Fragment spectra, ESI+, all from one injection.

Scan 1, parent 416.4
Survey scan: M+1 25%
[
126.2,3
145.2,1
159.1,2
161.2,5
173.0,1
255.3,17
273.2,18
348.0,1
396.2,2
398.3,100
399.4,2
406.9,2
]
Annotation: Ion formula probably C27H46NO2+. A better scan would help confirm this. Observed at 28.5 min. CE 35.

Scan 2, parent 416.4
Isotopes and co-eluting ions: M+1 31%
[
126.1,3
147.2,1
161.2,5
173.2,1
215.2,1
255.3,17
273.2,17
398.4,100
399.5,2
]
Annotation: Ion formula probably C27H46NO2+. A better scan would help confirm this. Observed at 28.4 min. CE 35.

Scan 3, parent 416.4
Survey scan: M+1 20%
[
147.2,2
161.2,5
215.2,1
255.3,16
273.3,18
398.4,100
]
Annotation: Ion formula probably C27H46NO2+. A better scan would help confirm this. Observed at 28.4 min. CE 35.

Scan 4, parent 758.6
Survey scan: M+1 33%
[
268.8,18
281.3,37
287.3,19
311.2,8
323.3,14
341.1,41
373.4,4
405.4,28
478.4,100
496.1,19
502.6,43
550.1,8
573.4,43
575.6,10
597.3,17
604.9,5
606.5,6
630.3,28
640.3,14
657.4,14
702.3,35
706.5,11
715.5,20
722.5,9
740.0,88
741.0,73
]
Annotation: Ion formula probably C42H81NO8P+. Observed at 28.2 min. CE 35.

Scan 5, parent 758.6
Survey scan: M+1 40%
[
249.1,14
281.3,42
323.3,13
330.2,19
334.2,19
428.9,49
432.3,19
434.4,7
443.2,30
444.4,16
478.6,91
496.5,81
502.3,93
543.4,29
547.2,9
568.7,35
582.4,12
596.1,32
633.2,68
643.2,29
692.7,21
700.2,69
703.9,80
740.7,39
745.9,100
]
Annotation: Ion formula probably C42H81NO8P+. Observed at 28.8 min. CE 35.

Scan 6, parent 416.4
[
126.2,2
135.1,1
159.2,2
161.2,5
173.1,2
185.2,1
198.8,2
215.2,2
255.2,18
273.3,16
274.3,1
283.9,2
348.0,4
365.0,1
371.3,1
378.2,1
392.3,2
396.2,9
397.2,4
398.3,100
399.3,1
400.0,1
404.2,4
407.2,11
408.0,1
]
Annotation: Ion formula probably C27H46NO2+. A better scan would help confirm this. Observed at 28.5 min. CE 35.

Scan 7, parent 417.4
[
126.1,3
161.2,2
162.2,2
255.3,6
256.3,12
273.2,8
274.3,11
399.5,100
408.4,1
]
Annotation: Ion formula probably C27H46NO2+. What was isolated is the M+1 isotope of that ion. Observed at 28.5 min. CE 35.

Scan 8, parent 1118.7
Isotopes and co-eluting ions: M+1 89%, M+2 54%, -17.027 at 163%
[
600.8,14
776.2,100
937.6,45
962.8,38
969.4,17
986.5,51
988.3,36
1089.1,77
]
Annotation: Ion formula probably C60H96N9O11+. This ion alone may not settle the call. Observed at 28.1 min. CE 35.

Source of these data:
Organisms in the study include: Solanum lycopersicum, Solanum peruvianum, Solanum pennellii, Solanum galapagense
Instrument: LTQ-FT (Thermo Fisher Scientific)
Run details: tissue: fruit; cultivar: LA3858; organism: Solanum peruvianum
Dataset: Comparison of fruit metabolites among tomato varieties 2
Repository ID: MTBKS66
